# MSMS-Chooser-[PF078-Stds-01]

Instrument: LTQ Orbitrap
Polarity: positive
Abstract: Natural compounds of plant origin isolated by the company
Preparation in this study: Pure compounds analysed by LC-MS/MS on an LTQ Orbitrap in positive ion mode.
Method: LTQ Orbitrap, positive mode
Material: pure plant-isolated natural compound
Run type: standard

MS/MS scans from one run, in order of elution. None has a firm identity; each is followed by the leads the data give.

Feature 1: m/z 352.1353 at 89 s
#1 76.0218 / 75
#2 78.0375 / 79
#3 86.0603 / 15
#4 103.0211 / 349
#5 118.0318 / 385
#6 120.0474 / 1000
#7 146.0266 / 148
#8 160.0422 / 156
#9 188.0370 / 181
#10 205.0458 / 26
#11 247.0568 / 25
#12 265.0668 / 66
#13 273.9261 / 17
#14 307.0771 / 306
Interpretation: Formula candidates: C13H26N3O4S2+ (score 0.14, explains 98%). Losses from the precursor: C2H7N to 307.0771.

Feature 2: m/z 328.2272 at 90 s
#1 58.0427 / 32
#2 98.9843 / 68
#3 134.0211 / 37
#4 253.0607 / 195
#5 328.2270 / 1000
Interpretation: Ion formula probably C21H30NO2+.

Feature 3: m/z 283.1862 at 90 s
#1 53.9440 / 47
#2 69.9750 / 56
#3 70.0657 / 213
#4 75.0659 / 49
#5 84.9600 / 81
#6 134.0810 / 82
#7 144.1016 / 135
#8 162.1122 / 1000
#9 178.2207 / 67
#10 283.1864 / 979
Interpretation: [M+H]+ of C11H26N2O6, probably Bis-tris propane, OCC(CO)(CO)NCCCNC(CO)(CO)CO. Likely class: Organonitrogen compounds. Confidence 0.71.
Structure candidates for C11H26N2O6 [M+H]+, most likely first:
Bis-tris propane, OCC(CO)(CO)NCCCNC(CO)(CO)CO (71%)
not listed (29%)
Peak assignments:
m/z 283.1864 precursor
m/z 162.1122 C7H16NO3+
m/z 144.1016 C7H14NO2+
m/z 134.0810 C5H12NO3+
m/z 70.0657 C4H8N+

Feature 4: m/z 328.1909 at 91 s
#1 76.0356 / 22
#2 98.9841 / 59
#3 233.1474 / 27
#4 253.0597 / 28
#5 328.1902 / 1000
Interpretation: Ion formula probably C20H26NO3+.

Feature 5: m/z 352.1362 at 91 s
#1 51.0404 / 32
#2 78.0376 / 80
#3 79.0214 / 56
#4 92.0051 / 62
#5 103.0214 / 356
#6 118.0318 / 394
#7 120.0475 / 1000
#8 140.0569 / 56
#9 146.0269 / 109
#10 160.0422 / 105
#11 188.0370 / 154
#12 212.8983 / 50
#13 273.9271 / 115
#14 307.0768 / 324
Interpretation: Formula candidates: C21H22NO2S+ (score 0.46, explains 71%); C13H26N3O4S2+ (score 0.12, explains 82%). Losses from the precursor: C2H7N to 307.0768.

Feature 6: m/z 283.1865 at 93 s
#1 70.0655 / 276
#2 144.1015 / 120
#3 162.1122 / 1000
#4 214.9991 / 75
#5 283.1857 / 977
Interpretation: [M+H]+ of C11H26N2O6, probably Bis-tris propane, OCC(CO)(CO)NCCCNC(CO)(CO)CO. Likely class: Organonitrogen compounds. Confidence 0.73.
Structure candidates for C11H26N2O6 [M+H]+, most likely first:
Bis-tris propane, OCC(CO)(CO)NCCCNC(CO)(CO)CO (73%)
not listed (27%)
Peak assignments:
m/z 283.1857 precursor
m/z 162.1122 C7H16NO3+
m/z 144.1015 C7H14NO2+
m/z 70.0655 C4H8N+

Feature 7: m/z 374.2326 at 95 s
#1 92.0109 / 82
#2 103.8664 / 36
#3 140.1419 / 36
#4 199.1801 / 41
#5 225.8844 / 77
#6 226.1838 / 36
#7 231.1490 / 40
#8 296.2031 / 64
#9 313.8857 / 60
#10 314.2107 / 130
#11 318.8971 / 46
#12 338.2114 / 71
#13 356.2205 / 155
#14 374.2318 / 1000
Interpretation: Ion formula probably C22H32NO4+. Confidence 0.88.
Peak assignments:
m/z 374.2318 precursor
m/z 356.2205 C22H30NO3+ loss of H2O
m/z 338.2114 C22H28NO2+ loss of 2 H2O
m/z 314.2107 C20H28NO2+ loss of C2H4O2

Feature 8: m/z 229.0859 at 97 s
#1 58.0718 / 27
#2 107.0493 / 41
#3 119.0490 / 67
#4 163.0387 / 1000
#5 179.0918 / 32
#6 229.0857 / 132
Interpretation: Likely formula C14H12O3 ([M+H]+, ion C14H13O3+). Confidence 0.77.
Structure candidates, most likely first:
7-(2-methylbut-3-yn-2-yloxy)chromen-2-one, C#CC(C)(C)Oc1ccc2ccc(=O)oc2c1 as [M+H]+ (22%)
7-(3-methylbuta-1,3-dienoxy)chromen-2-one, C=C(C)C=COc1ccc2ccc(=O)oc2c1 as [M+H]+ (3%)
7-[(2R)-2,3-dihydroxy-3-methylbutoxy]chromen-2-one, CC(C)(O)C(O)COc1ccc2ccc(=O)oc2c1 as [M+H-2H2O]+ (3%)
not listed (72%)
Peak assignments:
m/z 229.0857 precursor
m/z 163.0387 C9H7O3+ loss of C5H6
m/z 119.0490 C8H7O+
m/z 107.0493 C7H7O+

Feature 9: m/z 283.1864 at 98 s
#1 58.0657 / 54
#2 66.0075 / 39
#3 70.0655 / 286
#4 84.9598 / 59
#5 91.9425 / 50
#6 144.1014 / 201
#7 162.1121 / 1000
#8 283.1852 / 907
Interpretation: [M+H]+ of C11H26N2O6, probably Bis-tris propane, OCC(CO)(CO)NCCCNC(CO)(CO)CO. Likely class: Organonitrogen compounds. Confidence 0.72.
Structure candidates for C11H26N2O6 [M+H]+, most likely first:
Bis-tris propane, OCC(CO)(CO)NCCCNC(CO)(CO)CO (72%)
not listed (28%)
Peak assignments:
m/z 283.1852 precursor
m/z 162.1121 C7H16NO3+
m/z 144.1014 C7H14NO2+
m/z 70.0655 C4H8N+
m/z 58.0657 C3H8N+

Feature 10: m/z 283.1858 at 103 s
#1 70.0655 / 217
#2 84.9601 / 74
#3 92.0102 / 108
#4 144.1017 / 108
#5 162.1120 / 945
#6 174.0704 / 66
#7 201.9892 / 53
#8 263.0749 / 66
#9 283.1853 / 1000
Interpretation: [M+H]+ of C11H26N2O6, probably Bis-tris propane, OCC(CO)(CO)NCCCNC(CO)(CO)CO. Likely class: Organonitrogen compounds. Confidence 0.71.
Structure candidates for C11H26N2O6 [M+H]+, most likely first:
Bis-tris propane, OCC(CO)(CO)NCCCNC(CO)(CO)CO (71%)
not listed (29%)
Peak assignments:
m/z 283.1853 precursor
m/z 162.1120 C7H16NO3+
m/z 144.1017 C7H14NO2+
m/z 70.0655 C4H8N+

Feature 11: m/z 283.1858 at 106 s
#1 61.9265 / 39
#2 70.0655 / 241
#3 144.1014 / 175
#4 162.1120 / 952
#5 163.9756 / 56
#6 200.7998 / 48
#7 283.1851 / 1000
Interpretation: [M+H]+ of C11H26N2O6, probably Bis-tris propane, OCC(CO)(CO)NCCCNC(CO)(CO)CO. Likely class: Organonitrogen compounds. Confidence 0.73.
Structure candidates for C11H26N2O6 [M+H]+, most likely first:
Bis-tris propane, OCC(CO)(CO)NCCCNC(CO)(CO)CO (73%)
not listed (27%)
Peak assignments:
m/z 283.1851 precursor
m/z 162.1120 C7H16NO3+
m/z 144.1014 C7H14NO2+
m/z 70.0655 C4H8N+

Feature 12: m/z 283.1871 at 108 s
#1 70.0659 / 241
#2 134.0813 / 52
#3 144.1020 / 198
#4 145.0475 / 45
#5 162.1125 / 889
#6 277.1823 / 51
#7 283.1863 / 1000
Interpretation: [M+H]+ of C11H26N2O6, probably Bis-tris propane, OCC(CO)(CO)NCCCNC(CO)(CO)CO. Likely class: Organonitrogen compounds. Confidence 0.72.
Structure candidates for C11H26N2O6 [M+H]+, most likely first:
Bis-tris propane, OCC(CO)(CO)NCCCNC(CO)(CO)CO (72%)
not listed (28%)
Peak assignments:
m/z 283.1863 precursor
m/z 162.1125 C7H16NO3+
m/z 144.1020 C7H14NO2+
m/z 134.0813 C5H12NO3+
m/z 70.0659 C4H8N+

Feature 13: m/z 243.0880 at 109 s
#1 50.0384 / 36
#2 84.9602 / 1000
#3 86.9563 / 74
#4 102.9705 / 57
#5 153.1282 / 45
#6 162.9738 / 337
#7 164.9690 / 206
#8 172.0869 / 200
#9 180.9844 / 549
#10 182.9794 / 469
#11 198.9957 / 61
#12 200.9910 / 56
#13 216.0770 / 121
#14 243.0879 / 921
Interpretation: Ion formula C12H11N4O2+; adduct and structure open. Some main peaks are unassigned, so the spectrum may be mixed.

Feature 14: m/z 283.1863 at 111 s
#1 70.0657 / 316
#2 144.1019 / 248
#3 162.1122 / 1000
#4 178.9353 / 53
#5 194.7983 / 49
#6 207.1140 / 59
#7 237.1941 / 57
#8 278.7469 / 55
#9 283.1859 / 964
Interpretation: [M+H]+ of C11H26N2O6, probably Bis-tris propane, OCC(CO)(CO)NCCCNC(CO)(CO)CO. Likely class: Organonitrogen compounds. Confidence 0.72.
Structure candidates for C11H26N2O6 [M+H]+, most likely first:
Bis-tris propane, OCC(CO)(CO)NCCCNC(CO)(CO)CO (72%)
not listed (28%)
Peak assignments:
m/z 283.1859 precursor
m/z 162.1122 C7H16NO3+
m/z 144.1019 C7H14NO2+
m/z 70.0657 C4H8N+

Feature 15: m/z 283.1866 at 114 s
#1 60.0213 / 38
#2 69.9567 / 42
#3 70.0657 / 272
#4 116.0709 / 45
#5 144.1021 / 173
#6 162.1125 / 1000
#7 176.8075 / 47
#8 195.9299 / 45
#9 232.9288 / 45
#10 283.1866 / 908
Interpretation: [M+H]+ of C11H26N2O6, probably Bis-tris propane, OCC(CO)(CO)NCCCNC(CO)(CO)CO. Likely class: Organonitrogen compounds. Confidence 0.72.
Structure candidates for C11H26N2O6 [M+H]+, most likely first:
Bis-tris propane, OCC(CO)(CO)NCCCNC(CO)(CO)CO (72%)
not listed (28%)
Peak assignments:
m/z 283.1866 precursor
m/z 162.1125 C7H16NO3+
m/z 144.1021 C7H14NO2+
m/z 116.0709 C5H10NO2+
m/z 70.0657 C4H8N+

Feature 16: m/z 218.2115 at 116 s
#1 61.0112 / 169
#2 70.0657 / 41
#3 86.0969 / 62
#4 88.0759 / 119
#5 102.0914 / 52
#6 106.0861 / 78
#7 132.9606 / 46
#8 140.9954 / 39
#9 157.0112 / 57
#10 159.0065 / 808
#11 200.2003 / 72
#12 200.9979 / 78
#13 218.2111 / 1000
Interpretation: Ion formula C12H28NO2+; adduct and structure open.

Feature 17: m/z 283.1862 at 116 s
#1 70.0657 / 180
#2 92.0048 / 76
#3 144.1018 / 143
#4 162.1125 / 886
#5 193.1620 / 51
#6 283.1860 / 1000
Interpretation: [M+H]+ of C11H26N2O6, probably Bis-tris propane, OCC(CO)(CO)NCCCNC(CO)(CO)CO. Likely class: Organonitrogen compounds. Confidence 0.73.
Structure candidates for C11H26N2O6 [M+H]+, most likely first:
Bis-tris propane, OCC(CO)(CO)NCCCNC(CO)(CO)CO (73%)
not listed (27%)
Peak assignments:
m/z 283.1860 precursor
m/z 162.1125 C7H16NO3+
m/z 144.1018 C7H14NO2+
m/z 70.0657 C4H8N+

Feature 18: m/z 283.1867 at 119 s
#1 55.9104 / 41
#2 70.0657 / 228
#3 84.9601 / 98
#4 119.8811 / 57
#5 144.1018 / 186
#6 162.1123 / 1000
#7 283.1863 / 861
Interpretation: [M+H]+ of C11H26N2O6, probably Bis-tris propane, OCC(CO)(CO)NCCCNC(CO)(CO)CO. Likely class: Organonitrogen compounds. Confidence 0.72.
Structure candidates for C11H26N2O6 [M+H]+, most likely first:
Bis-tris propane, OCC(CO)(CO)NCCCNC(CO)(CO)CO (72%)
not listed (28%)
Peak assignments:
m/z 283.1863 precursor
m/z 162.1123 C7H16NO3+
m/z 144.1018 C7H14NO2+
m/z 70.0657 C4H8N+

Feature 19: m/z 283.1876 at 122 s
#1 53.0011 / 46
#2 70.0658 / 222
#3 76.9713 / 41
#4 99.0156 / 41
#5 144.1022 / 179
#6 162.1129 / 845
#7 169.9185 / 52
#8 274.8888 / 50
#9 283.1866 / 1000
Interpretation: [M+H]+ of C11H26N2O6, probably Bis-tris propane, OCC(CO)(CO)NCCCNC(CO)(CO)CO. Likely class: Organonitrogen compounds. Confidence 0.72.
Structure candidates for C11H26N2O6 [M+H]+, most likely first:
Bis-tris propane, OCC(CO)(CO)NCCCNC(CO)(CO)CO (72%)
not listed (28%)
Peak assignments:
m/z 283.1866 precursor
m/z 162.1129 C7H16NO3+
m/z 144.1022 C7H14NO2+
m/z 70.0658 C4H8N+
m/z 53.0011 C3HO+

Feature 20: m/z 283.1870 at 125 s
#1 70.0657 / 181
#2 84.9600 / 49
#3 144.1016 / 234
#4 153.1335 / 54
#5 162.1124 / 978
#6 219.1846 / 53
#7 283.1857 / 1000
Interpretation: [M+H]+ of C11H26N2O6, probably Bis-tris propane, OCC(CO)(CO)NCCCNC(CO)(CO)CO. Likely class: Organonitrogen compounds. Confidence 0.72.
Structure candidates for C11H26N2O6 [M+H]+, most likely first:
Bis-tris propane, OCC(CO)(CO)NCCCNC(CO)(CO)CO (72%)
not listed (28%)
Peak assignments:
m/z 283.1857 precursor
m/z 162.1124 C7H16NO3+
m/z 144.1016 C7H14NO2+
m/z 70.0657 C4H8N+

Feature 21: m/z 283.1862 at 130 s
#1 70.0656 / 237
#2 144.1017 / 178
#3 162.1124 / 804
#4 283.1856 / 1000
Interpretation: [M+H]+ of C11H26N2O6, probably Bis-tris propane, OCC(CO)(CO)NCCCNC(CO)(CO)CO. Likely class: Organonitrogen compounds. Confidence 0.73.
Structure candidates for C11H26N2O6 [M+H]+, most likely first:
Bis-tris propane, OCC(CO)(CO)NCCCNC(CO)(CO)CO (73%)
not listed (27%)
Peak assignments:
m/z 283.1856 precursor
m/z 162.1124 C7H16NO3+
m/z 144.1017 C7H14NO2+
m/z 70.0656 C4H8N+

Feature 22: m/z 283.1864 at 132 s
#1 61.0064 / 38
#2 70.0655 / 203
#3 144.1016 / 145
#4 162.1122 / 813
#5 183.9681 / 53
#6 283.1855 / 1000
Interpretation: [M+H]+ of C11H26N2O6, probably Bis-tris propane, OCC(CO)(CO)NCCCNC(CO)(CO)CO. Likely class: Organonitrogen compounds. Confidence 0.73.
Structure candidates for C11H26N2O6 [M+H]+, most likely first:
Bis-tris propane, OCC(CO)(CO)NCCCNC(CO)(CO)CO (73%)
not listed (27%)
Peak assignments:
m/z 283.1855 precursor
m/z 162.1122 C7H16NO3+
m/z 144.1016 C7H14NO2+
m/z 70.0655 C4H8N+

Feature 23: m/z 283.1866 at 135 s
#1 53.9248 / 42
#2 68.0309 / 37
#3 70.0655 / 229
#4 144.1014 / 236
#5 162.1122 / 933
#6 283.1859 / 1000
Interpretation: [M+H]+ of C11H26N2O6, probably Bis-tris propane, OCC(CO)(CO)NCCCNC(CO)(CO)CO. Likely class: Organonitrogen compounds. Confidence 0.73.
Structure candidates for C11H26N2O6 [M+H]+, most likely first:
Bis-tris propane, OCC(CO)(CO)NCCCNC(CO)(CO)CO (73%)
not listed (27%)
Peak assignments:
m/z 283.1859 precursor
m/z 162.1122 C7H16NO3+
m/z 144.1014 C7H14NO2+
m/z 70.0655 C4H8N+

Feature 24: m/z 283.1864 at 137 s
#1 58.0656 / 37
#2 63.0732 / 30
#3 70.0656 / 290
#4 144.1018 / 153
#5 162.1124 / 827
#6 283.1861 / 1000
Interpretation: [M+H]+ of C11H26N2O6, probably Bis-tris propane, OCC(CO)(CO)NCCCNC(CO)(CO)CO. Likely class: Organonitrogen compounds. Confidence 0.73.
Structure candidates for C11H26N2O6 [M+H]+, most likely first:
Bis-tris propane, OCC(CO)(CO)NCCCNC(CO)(CO)CO (73%)
not listed (27%)
Peak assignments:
m/z 283.1861 precursor
m/z 162.1124 C7H16NO3+
m/z 144.1018 C7H14NO2+
m/z 70.0656 C4H8N+
m/z 58.0656 C3H8N+

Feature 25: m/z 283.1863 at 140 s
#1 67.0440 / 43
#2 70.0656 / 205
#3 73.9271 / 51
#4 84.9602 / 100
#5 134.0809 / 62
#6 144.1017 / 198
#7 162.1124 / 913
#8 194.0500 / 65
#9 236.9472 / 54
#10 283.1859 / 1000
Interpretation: [M+H]+ of C11H26N2O6, probably Bis-tris propane, OCC(CO)(CO)NCCCNC(CO)(CO)CO. Likely class: Organonitrogen compounds. Confidence 0.71.
Structure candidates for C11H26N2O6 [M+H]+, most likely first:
Bis-tris propane, OCC(CO)(CO)NCCCNC(CO)(CO)CO (71%)
not listed (29%)
Peak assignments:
m/z 283.1859 precursor
m/z 162.1124 C7H16NO3+
m/z 144.1017 C7H14NO2+
m/z 134.0809 C5H12NO3+
m/z 70.0656 C4H8N+

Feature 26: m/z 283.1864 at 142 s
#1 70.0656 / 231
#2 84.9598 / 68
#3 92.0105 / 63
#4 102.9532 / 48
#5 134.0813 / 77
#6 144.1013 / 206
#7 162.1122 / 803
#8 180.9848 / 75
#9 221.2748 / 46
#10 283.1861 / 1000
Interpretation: [M+H]+ of C11H26N2O6, probably Bis-tris propane, OCC(CO)(CO)NCCCNC(CO)(CO)CO. Likely class: Organonitrogen compounds. Confidence 0.71.
Structure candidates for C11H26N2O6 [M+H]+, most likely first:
Bis-tris propane, OCC(CO)(CO)NCCCNC(CO)(CO)CO (71%)
not listed (29%)
Peak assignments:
m/z 283.1861 precursor
m/z 162.1122 C7H16NO3+
m/z 144.1013 C7H14NO2+
m/z 134.0813 C5H12NO3+
m/z 70.0656 C4H8N+

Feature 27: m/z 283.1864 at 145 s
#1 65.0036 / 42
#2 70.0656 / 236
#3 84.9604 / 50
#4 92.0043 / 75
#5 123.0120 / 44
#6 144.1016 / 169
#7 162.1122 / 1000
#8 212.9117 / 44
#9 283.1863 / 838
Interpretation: [M+H]+ of C11H26N2O6, probably Bis-tris propane, OCC(CO)(CO)NCCCNC(CO)(CO)CO. Likely class: Organonitrogen compounds. Confidence 0.72.
Structure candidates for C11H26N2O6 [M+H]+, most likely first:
Bis-tris propane, OCC(CO)(CO)NCCCNC(CO)(CO)CO (72%)
not listed (28%)
Peak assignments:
m/z 283.1863 precursor
m/z 162.1122 C7H16NO3+
m/z 144.1016 C7H14NO2+
m/z 70.0656 C4H8N+

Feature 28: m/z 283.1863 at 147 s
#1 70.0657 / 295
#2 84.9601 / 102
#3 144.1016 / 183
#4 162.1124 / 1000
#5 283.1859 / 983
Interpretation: [M+H]+ of C11H26N2O6, probably Bis-tris propane, OCC(CO)(CO)NCCCNC(CO)(CO)CO. Likely class: Organonitrogen compounds. Confidence 0.73.
Structure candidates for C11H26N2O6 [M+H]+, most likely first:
Bis-tris propane, OCC(CO)(CO)NCCCNC(CO)(CO)CO (73%)
not listed (27%)
Peak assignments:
m/z 283.1859 precursor
m/z 162.1124 C7H16NO3+
m/z 144.1016 C7H14NO2+
m/z 70.0657 C4H8N+

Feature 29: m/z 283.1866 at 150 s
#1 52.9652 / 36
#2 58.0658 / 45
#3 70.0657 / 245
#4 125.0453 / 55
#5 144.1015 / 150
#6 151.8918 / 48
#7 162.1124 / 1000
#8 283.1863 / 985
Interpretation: [M+H]+ of C11H26N2O6, probably Bis-tris propane, OCC(CO)(CO)NCCCNC(CO)(CO)CO. Likely class: Organonitrogen compounds. Confidence 0.72.
Structure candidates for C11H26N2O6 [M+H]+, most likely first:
Bis-tris propane, OCC(CO)(CO)NCCCNC(CO)(CO)CO (72%)
not listed (28%)
Peak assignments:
m/z 283.1863 precursor
m/z 162.1124 C7H16NO3+
m/z 144.1015 C7H14NO2+
m/z 125.0453 C3H9O5+
m/z 70.0657 C4H8N+
m/z 58.0658 C3H8N+
